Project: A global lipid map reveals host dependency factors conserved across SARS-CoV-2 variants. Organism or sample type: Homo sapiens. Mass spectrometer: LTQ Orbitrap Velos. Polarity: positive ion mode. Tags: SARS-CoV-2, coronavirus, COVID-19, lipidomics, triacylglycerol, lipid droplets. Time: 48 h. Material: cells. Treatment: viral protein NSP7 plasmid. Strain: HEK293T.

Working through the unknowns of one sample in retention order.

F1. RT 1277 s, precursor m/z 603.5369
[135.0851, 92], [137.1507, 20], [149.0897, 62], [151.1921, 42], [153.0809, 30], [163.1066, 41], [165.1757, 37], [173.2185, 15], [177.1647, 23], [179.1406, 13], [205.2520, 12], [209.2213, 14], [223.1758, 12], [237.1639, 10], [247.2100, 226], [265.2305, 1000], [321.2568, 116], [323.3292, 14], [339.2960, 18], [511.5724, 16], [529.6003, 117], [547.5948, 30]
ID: Ion formula C39H71O4+; adduct and structure open. A better scan would help confirm this. Some main peaks are unassigned, so the spectrum may be mixed.

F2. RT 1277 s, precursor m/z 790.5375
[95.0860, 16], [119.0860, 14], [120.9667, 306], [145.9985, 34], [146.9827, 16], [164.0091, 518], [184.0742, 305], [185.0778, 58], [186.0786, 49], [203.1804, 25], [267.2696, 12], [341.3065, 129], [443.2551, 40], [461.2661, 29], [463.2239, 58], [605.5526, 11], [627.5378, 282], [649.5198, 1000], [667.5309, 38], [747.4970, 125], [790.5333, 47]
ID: Ion formula probably C43H78NNaO8P+. Likely class: Glycerophospholipids. A better scan would help confirm this.
Fragment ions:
  164.0091 C2H8NNaO4P+
  341.3065 C21H41O3+
  463.2239 C23H37NaO6P+
  627.5378 C41H71O4+
  747.4970 C41H73NaO8P+
  790.5333 C43H78NNaO8P+ (precursor)

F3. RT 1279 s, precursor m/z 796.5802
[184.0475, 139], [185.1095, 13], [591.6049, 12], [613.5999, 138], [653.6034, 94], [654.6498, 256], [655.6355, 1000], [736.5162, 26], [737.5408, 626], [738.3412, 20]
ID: Ion formula C45H81NO8P+; adduct and structure open. What was isolated is the M+2 isotope of that ion.

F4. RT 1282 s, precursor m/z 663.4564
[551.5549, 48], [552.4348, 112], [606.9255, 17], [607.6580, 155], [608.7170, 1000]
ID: Ion formula C42H64O4P+; adduct and structure open. A better scan would help confirm this. Some main peaks are unassigned, so the spectrum may be mixed.

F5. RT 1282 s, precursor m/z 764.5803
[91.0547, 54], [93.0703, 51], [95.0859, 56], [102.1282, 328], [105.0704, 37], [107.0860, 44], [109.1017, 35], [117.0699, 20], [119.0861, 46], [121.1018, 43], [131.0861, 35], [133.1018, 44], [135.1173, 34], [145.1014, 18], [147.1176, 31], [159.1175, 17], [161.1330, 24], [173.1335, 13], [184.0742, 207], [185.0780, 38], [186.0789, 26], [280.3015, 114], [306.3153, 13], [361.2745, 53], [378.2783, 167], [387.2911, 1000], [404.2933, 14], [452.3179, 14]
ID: By mass alone: 102.1282 C6H16N+, 95.0859 C7H11+, 93.0703 C7H9+, 91.0547 C7H7+.

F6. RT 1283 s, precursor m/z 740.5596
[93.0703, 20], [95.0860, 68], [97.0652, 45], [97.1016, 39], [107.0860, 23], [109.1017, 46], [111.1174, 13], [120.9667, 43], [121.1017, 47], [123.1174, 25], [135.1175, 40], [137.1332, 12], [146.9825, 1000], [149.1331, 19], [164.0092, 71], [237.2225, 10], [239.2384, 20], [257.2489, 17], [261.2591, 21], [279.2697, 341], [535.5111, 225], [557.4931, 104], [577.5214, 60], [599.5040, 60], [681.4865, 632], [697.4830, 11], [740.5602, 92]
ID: Likely formula C40H80NO7P ([M+Na]+, ion C40H80NNaO7P+). Likely class: Glycerophospholipids.
Fragment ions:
  95.0860 C7H11+
  97.0652 C6H9O+
  109.1017 C8H13+
  121.1017 C9H13+
  135.1175 C10H15+
  146.9825 C2H5NaO4P+
  164.0092 C2H8NNaO4P+
  279.2697 C19H35O+
  535.5111 C35H67O3+
  557.4931 C35H66NaO3+
  577.5214 C37H69O4+
  681.4865 C37H71NaO7P+
  740.5602 C40H80NNaO7P+ (precursor)

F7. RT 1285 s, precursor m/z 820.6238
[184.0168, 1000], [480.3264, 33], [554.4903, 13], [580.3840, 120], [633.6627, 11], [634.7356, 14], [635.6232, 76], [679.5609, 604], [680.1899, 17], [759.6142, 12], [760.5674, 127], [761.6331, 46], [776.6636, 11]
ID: Likely the lipid PC O-40:6 (C48H86NO7P, [M+H]+). A better scan would help confirm this.
Fragment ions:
  184.0168 C7H7NO3P+
  760.5674 C45H79NO6P+

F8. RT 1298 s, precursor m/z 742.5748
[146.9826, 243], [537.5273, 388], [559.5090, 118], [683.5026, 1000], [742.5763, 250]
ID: Likely formula C40H82NO7P ([M+Na]+, ion C40H82NNaO7P+). Likely class: Glycerophospholipids.
Fragment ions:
  146.9826 C2H5NaO4P+
  537.5273 C35H69O3+
  559.5090 C35H68NaO3+
  683.5026 C37H73NaO7P+
  742.5763 C40H82NNaO7P+ (precursor)

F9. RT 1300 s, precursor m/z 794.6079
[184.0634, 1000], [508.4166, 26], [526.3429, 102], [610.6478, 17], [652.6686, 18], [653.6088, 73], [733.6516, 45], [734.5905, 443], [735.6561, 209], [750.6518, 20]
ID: Ion formula probably C46H85NO7P+. A better scan would help confirm this.

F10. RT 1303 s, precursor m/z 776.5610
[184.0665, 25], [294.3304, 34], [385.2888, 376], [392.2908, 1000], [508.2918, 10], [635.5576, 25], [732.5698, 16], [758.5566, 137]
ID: Ion formula probably C45H79NO7P+. A better scan would help confirm this.

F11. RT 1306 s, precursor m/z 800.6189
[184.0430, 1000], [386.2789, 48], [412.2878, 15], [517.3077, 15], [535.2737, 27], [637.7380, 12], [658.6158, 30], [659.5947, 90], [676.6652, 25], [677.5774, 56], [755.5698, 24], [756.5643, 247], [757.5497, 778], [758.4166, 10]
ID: Ion formula probably C45H87NO8P+. A better scan would help confirm this.

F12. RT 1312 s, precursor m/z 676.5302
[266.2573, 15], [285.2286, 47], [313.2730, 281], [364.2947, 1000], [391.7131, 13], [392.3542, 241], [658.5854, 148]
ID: Ion formula C37H75NO7P+; adduct and structure open. A better scan would help confirm this.

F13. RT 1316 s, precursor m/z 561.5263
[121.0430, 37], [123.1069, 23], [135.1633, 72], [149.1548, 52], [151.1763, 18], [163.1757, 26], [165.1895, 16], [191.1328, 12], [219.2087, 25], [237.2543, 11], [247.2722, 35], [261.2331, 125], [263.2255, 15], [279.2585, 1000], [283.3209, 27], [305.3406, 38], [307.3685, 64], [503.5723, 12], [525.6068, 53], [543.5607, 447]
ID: Ion formula probably C37H69O3+. A better scan would help confirm this. Some main peaks are unassigned, so the spectrum may be mixed.

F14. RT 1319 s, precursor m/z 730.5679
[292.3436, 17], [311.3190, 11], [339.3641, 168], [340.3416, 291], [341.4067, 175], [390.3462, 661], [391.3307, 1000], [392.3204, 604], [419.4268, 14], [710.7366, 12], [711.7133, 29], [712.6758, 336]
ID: Ion formula probably C41H79NO7P+. What was isolated is the M+2 isotope of that ion.

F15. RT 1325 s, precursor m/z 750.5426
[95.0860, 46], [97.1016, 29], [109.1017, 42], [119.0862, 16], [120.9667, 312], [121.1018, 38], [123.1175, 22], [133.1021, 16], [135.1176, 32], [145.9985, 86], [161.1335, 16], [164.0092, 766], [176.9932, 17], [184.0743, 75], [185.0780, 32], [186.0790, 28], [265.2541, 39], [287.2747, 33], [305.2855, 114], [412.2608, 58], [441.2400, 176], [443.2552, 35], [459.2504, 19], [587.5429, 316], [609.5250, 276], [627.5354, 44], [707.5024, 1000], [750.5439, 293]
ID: Losses from the precursor: C2H8NO4P to 609.5250. Formula candidates: C41H78NNaO7P+, score 0.15.

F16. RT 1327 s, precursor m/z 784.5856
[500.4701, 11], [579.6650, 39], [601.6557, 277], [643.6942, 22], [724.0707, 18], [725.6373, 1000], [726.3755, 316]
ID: Ion formula probably C42H84NNaO8P+. A better scan would help confirm this. Some main peaks are unassigned, so the spectrum may be mixed.

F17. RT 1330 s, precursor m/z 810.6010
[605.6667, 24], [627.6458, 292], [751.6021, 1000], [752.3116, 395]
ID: Ion formula C44H86NNaO8P+; adduct and structure open. A better scan would help confirm this.
Fragment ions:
  627.6458 C42H84NaO+
  751.6021 C43H85NaO6P+

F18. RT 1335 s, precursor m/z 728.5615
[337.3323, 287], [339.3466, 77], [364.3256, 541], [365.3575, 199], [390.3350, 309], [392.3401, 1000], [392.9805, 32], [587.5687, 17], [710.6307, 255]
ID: Ion formula probably C41H79NO7P+. A better scan would help confirm this.

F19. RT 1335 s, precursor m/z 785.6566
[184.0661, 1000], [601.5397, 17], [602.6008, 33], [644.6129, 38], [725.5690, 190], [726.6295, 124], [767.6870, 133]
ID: Likely the lipid SM 40:2;O2 (C45H89N2O6P, [M+H]+). A better scan would help confirm this.
